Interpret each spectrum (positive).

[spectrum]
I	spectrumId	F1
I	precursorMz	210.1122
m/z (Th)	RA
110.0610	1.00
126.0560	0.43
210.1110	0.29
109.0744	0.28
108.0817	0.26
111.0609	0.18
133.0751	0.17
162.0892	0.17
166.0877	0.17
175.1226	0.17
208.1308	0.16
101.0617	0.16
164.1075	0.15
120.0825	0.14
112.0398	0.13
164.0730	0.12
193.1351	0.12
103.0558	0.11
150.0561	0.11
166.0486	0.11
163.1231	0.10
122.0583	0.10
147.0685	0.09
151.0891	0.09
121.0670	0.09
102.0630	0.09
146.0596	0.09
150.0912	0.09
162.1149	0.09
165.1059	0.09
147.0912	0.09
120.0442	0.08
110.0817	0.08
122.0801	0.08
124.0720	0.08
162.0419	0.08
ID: Likely formula C11H15NO3 ([M+H]+, ion C11H16NO3+). It comes off at 30 s.

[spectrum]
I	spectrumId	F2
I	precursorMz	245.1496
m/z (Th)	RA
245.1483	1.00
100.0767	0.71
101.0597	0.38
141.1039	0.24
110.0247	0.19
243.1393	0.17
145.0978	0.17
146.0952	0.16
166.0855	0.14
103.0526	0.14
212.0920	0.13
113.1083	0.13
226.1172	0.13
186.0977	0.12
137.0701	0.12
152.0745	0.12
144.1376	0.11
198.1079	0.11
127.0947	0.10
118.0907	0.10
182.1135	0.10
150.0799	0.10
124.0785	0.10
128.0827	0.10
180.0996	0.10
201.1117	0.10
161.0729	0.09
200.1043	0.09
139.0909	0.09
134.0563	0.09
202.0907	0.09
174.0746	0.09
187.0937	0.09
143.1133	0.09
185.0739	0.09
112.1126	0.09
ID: Neutral losses: C5H8O4 to 113.1083. By mass alone: 112.1126 C7H14N+. It comes off at 32 s.

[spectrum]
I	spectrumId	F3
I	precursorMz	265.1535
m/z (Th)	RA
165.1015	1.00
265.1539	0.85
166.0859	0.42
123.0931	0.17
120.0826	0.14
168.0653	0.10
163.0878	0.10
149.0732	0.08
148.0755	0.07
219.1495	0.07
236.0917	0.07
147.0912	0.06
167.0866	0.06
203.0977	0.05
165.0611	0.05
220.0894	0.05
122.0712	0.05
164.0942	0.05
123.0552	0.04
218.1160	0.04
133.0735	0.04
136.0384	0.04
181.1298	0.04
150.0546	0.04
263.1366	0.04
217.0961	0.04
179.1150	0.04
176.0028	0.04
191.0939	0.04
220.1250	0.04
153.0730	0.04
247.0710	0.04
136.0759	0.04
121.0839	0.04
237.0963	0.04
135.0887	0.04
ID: Likely formula C14H20N2O3 ([M+H]+, ion C14H21N2O3+). It comes off at 37 s.
Annotated peaks: 123.0552 = C6H7N2O+ loss of C8H14O2; 136.0384 = C7H6NO2+ loss of C7H15NO; 147.0912 = C9H11N2+ loss of C5H10O3; 148.0755 = C9H10NO+ loss of C5H11NO2; 150.0546 = C8H8NO2+ loss of C6H13NO; 165.1015 = C9H13N2O+ loss of C5H8O2; 166.0859 = C9H12NO2+ loss of C5H9NO; 168.0653 = C8H10NO3+ loss of C6H11N; 217.0961 = C12H13N2O2+ loss of C2H8O; 218.1160 = C13H16NO2+ loss of CH5NO; 219.1495 = C13H19N2O+ loss of CH2O2; 265.1539 = C14H21N2O3+ (precursor)

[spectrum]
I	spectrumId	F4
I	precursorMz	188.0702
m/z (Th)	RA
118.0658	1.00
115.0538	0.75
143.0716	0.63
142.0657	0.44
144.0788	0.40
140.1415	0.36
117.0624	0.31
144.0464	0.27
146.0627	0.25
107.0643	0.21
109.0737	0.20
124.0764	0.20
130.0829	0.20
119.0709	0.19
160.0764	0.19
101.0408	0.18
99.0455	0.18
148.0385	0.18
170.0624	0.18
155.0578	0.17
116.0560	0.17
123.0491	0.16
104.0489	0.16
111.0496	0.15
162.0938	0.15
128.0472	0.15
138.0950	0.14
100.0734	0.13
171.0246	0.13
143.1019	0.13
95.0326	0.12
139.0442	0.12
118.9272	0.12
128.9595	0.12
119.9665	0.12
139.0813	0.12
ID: The ion is C11H10NO2+. Much of the strong signal is not assigned to this ion. It comes off at 50 s.

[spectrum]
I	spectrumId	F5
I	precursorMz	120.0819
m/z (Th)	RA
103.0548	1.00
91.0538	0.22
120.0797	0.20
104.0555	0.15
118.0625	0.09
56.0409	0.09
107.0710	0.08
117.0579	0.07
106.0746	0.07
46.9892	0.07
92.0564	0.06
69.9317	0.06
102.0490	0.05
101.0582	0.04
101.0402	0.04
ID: Neutral losses: NH3 to 103.0548. By mass alone: 103.0548 C8H7+, 91.0538 C7H7+. It comes off at 31 s.

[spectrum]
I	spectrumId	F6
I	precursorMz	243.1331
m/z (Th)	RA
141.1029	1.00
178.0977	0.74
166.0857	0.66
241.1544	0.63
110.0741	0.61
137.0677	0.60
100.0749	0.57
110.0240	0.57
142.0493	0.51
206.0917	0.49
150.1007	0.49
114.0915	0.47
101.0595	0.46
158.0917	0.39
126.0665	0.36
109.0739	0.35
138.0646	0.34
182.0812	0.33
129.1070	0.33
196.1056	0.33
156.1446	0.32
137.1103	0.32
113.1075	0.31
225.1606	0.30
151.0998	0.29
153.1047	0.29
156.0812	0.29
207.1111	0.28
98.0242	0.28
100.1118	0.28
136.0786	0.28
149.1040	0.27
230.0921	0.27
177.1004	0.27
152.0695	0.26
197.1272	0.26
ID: Candidate ion formulas, none certain: C11H19N2O4+ (score 0.82, explains 63%). If right, neutral C11H18N2O4, [M+H]+. If C11H19N2O4+: main product ions: 207.1111 C11H15N2O2+, 197.1272 C10H17N2O2+, 182.0812 C9H12NO3+, 166.0857 C9H12NO2+, 152.0695 C8H10NO2+, 142.0493 C6H8NO3+, 141.1029 C7H13N2O+, 114.0915 C6H12NO+, 113.1075 C6H13N2+, 110.0240 C5H4NO2+, 101.0595 C5H9O2+, 100.1118 C6H14N+, 100.0749 C5H10NO+, 98.0242 C4H4NO2+. Neutral losses: CH2O2 to 197.1272, C3H9NO2 to 152.0695, C5H7NO3 to 114.0915. It comes off at 36 s.

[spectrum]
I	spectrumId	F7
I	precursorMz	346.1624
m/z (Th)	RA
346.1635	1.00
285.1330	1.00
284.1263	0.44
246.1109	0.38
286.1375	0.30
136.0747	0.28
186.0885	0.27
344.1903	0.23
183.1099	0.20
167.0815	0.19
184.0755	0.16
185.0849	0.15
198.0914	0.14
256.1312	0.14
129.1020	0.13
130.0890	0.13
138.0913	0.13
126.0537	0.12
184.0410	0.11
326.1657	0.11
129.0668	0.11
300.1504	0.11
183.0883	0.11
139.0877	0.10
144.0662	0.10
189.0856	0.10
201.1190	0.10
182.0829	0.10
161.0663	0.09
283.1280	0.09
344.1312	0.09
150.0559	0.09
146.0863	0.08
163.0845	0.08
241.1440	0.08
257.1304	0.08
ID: Tentative composition C19H24NO5+. This scan alone may not settle the call. It comes off at 53 s.

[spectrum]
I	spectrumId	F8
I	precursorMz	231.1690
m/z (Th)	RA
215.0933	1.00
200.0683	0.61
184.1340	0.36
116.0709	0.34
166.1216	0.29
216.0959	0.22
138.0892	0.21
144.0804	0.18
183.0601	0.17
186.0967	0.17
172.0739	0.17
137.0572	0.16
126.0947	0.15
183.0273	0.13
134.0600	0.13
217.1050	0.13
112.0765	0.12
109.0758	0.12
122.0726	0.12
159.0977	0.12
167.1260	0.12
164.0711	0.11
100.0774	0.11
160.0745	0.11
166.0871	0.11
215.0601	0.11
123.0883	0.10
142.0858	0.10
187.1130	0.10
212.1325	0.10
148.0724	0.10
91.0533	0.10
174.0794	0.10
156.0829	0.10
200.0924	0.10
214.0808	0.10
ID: Tentative composition C11H23N2O3+. The call may need more than this one scan. Much of the strong signal is not assigned to this ion. It comes off at 46 s.

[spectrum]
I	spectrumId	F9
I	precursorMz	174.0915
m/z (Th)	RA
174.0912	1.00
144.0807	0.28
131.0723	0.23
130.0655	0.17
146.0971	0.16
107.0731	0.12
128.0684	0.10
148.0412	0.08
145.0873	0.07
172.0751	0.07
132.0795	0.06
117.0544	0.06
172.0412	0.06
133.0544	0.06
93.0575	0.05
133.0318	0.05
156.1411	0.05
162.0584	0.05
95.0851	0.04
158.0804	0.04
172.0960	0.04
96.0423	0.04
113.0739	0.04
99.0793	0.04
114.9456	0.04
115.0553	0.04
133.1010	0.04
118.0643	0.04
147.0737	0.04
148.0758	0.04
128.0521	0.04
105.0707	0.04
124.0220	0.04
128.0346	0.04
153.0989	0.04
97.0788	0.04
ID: Likely formula C11H11NO ([M+H]+, ion C11H12NO+). It comes off at 42 s.
Annotated peaks: 93.0575 = C6H7N+•; 105.0707 = C8H9+ loss of C3H3NO; 107.0731 = C7H9N+•; 118.0643 = C8H8N+ loss of C3H4O; 130.0655 = C9H8N+ loss of C2H4O; 131.0723 = C9H9N+•; 132.0795 = C9H10N+ loss of C2H2O; 144.0807 = C10H10N+ loss of CH2O; 145.0873 = C10H11N+•; 146.0971 = C10H12N+ loss of CO; 148.0758 = C9H10NO+ loss of C2H2; 174.0912 = C11H12NO+ (precursor)
Chance of each structure for C11H11NO [M+H]+: Pyroquilon, O=C1CCc2cccc3c2N1CC3 (0.18); 1,7-dimethyl-1H-indole-3-carbaldehyde, Cc1cccc2c(C=O)cn(C)c12 (0.03); Cc1ccc2c(c1)C=CCN2C=O (in silico) (0.03); not listed (0.76)

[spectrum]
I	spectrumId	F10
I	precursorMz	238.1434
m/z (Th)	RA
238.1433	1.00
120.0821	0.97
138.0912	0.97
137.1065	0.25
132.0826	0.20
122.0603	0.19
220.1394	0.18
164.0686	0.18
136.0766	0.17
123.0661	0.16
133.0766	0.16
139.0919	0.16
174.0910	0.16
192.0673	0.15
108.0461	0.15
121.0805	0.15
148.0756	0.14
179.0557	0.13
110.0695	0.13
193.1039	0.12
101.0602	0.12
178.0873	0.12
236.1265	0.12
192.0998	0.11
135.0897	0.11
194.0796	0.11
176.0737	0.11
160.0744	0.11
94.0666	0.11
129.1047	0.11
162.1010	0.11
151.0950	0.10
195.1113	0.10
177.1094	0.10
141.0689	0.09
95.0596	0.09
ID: The ion is C13H20NO3+. This scan alone may not settle the call. It comes off at 33 s.

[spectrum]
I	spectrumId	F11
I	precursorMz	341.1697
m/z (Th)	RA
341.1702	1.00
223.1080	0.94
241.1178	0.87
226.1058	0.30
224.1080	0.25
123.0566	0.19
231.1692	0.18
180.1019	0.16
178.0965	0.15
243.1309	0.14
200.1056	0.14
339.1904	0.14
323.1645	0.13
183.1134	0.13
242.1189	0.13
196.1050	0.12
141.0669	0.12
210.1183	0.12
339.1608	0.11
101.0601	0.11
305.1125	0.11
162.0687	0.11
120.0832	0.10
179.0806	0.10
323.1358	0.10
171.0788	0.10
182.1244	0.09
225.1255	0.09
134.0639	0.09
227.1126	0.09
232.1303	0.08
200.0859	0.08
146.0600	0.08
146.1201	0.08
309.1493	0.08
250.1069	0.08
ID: Likely formula C16H24N2O6 ([M+H]+, ion C16H25N2O6+). It comes off at 55 s.
Annotated peaks: 101.0601 = C5H9O2+; 146.0600 = C9H8NO+ loss of C7H17NO5; 179.0806 = C9H11N2O2+ loss of C7H14O4; 180.1019 = C10H14NO2+ loss of C6H11NO4; 183.1134 = C9H15N2O2+ loss of C7H10O4; 200.1056 = C13H14NO+ loss of C3H11NO5; 223.1080 = C11H15N2O3+ loss of C5H10O3; 224.1080 = C15H14NO+ loss of CH11NO5; 226.1058 = C11H16NO4+ loss of C5H9NO2; 241.1178 = C11H17N2O4+ loss of C5H8O2; 250.1069 = C13H16NO4+ loss of C3H9NO2; 323.1358 = C16H21NO6+•; 341.1702 = C16H25N2O6+ (precursor)

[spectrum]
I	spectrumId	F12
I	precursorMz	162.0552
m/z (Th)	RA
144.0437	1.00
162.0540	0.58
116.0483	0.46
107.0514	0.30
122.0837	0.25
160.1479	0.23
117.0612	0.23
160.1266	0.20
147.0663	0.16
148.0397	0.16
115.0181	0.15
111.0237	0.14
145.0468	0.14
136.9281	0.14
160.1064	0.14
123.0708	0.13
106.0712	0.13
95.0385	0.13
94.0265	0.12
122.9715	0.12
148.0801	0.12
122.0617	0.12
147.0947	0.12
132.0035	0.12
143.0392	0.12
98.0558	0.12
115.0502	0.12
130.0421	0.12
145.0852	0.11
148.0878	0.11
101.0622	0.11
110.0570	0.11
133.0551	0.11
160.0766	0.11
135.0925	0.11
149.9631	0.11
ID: Likely formula C9H7NO2 ([M+H]+, ion C9H8NO2+). Much of the strong signal is not assigned to this ion. It comes off at 41 s.

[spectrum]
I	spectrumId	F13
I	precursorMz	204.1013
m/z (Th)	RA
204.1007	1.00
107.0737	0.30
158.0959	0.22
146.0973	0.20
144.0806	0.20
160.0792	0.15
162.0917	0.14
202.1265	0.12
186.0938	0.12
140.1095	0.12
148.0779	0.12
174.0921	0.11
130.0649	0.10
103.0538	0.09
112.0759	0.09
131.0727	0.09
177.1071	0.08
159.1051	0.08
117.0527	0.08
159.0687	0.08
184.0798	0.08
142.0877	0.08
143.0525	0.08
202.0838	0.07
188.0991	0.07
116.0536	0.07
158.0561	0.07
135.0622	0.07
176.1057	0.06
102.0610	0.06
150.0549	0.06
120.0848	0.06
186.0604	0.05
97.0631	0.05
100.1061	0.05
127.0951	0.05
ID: The ion is C12H14NO2+. It comes off at 29 s.

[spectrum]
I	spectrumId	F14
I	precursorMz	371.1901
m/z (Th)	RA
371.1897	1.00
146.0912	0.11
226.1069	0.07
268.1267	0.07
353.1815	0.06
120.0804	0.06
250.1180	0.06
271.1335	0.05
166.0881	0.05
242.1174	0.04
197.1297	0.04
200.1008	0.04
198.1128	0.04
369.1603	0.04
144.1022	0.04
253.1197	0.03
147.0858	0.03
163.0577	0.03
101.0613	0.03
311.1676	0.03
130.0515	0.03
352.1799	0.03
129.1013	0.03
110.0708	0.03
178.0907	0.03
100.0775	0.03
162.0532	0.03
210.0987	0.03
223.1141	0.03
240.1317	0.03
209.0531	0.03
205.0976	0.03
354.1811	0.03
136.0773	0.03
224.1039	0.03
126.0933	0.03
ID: Neutral losses: H2O to 353.1815. By mass alone: 146.0912 C5H12N3O2+, 144.1022 C7H14NO2+, 120.0804 C8H10N+. It comes off at 46 s.

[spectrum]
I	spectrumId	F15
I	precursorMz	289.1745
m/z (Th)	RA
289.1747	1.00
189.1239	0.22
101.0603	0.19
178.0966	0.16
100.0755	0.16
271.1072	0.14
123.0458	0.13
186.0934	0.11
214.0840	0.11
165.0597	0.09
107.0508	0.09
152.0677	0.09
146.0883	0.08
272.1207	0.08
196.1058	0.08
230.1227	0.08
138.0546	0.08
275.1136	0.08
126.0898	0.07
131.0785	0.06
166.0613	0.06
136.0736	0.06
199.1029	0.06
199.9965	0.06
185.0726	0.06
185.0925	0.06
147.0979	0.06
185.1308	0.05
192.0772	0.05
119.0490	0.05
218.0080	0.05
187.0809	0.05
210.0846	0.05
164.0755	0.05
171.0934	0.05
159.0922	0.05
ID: By mass alone: 101.0603 C5H9O2+. It comes off at 48 s.

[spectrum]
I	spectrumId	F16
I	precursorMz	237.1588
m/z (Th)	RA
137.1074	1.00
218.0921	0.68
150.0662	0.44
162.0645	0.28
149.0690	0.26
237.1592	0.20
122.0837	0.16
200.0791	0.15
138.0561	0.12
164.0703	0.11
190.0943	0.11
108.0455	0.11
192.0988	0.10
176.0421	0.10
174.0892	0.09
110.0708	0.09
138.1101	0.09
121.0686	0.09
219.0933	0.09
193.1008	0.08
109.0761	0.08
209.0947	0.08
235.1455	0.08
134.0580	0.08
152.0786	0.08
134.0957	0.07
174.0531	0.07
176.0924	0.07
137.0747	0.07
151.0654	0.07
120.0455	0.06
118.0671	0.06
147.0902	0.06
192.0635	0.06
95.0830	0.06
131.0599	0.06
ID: Tentative composition C13H21N2O2+. It comes off at 47 s.

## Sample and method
Sample origin: Homo sapiens
Instrument: maXis
Material: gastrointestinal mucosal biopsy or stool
Method: aqueous extract, maXis
Study: Human dataset
Tags: Human, Gastrointestinal tract
